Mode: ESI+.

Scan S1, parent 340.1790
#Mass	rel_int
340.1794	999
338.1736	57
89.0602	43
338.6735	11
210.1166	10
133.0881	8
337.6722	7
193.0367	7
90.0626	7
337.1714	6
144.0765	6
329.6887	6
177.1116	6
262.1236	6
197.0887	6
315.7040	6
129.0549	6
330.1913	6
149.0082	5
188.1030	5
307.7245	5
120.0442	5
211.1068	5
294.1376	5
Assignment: By mass alone: 144.0765 C5H10N3O2+, 129.0549 C6H9O3+, 89.0602 C4H9O2+. RT = 3.0 min

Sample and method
Sample origin: Homo sapiens
Mass spectrometer: maXis impact HD
Study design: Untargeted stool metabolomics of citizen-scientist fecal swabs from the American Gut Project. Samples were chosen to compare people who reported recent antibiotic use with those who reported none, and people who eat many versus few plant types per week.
Extract: 90% ethanol-water
Method: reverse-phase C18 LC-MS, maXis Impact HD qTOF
Material: stool (fecal swab)
Data set: American Gut Phase 1 - Metabolomics
MassIVE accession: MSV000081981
